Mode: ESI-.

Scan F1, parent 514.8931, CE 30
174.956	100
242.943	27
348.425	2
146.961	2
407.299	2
Reads as inorganic or metal-containing ion. A better scan would help confirm this. Estimated probability 0.78. Retention time: 310 s.

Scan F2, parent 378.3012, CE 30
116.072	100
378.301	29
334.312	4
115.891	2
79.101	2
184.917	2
A weak lead: FA 18:2 amide of valine, C23H41NO3, [M-H]-. Estimated probability 0.54. Retention time: 310 s.
Peak assignments: m/z 378.301 precursor; m/z 116.072 C5H10NO2-

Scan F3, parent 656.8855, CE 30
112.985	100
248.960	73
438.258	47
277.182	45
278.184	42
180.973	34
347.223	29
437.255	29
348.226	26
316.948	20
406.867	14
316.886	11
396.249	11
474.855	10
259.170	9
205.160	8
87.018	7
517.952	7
Reads as salt cluster ion (C10H10O20Na9-). Estimated probability 0.64. The spectrum may be mixed. Retention time: 309 s.

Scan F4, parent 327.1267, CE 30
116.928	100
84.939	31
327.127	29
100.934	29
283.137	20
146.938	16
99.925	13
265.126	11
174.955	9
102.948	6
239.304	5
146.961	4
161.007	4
Reads as iron adduct ion (FeC15H27O4-). Estimated probability 0.77. Retention time: 312 s.

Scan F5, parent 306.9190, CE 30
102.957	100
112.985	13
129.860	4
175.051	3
Reads as inorganic or metal-containing ion. Estimated probability 0.65. Retention time: 311 s.

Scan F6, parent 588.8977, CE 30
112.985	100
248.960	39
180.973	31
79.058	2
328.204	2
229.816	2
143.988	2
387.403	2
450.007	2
Reads as inorganic or metal-containing ion. Estimated probability 0.80. Retention time: 310 s.

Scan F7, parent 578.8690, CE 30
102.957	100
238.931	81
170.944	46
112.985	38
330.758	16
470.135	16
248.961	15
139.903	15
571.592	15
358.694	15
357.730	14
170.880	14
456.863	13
Reads as inorganic or metal-containing ion. Estimated probability 0.80. Retention time: 311 s.

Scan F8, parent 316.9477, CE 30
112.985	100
Reads as inorganic or metal-containing ion. A better scan would help confirm this. Estimated probability 0.78. Retention time: 312 s.

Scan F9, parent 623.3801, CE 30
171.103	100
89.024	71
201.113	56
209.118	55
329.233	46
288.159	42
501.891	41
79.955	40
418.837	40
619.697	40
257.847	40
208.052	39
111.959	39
Ion formula probably C34H55O10-. A better scan would help confirm this. Estimated probability 0.69. Retention time: 312 s.
Peak assignments: m/z 329.233 C18H33O5-; m/z 209.118 C12H17O3-; m/z 208.052 C14H8O2-•; m/z 201.113 C10H17O4-; m/z 171.103 C9H15O3-; m/z 89.024 C3H5O3-

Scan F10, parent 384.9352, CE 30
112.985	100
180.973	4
Reads as salt cluster ion (C6O6F9Na2-). Estimated probability 0.96. Retention time: 310 s.

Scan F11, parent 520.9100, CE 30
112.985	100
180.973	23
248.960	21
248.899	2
Reads as inorganic or metal-containing ion. Estimated probability 0.80. Retention time: 312 s.

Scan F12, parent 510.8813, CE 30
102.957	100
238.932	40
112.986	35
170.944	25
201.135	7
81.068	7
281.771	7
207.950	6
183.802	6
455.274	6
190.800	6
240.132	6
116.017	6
Reads as inorganic or metal-containing ion. Estimated probability 0.80. Retention time: 310 s.

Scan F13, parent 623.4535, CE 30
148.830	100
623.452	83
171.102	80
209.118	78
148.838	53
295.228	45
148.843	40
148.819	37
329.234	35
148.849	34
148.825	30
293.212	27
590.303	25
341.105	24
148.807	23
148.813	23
Ion formula probably C36H63O8-. A better scan would help confirm this. Retention time: 309 s.

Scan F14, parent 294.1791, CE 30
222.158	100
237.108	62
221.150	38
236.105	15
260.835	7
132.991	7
The ion is C17H25O4-. What was isolated is the M+1 isotope of that ion. Retention time: 311 s.

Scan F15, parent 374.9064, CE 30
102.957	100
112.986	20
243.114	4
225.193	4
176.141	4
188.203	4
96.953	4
Reads as inorganic or metal-containing ion. Estimated probability 0.65. Retention time: 311 s.

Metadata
Organism or sample type: Helicoverpa armigera
Mass spectrometer: Thermo Fusion Tribrid Orbitrap
Time: late response (48 h)
Method: negative mode
Medium: artificial diet
Treatment: artificial diet (control)
Material: whole larvae
Sample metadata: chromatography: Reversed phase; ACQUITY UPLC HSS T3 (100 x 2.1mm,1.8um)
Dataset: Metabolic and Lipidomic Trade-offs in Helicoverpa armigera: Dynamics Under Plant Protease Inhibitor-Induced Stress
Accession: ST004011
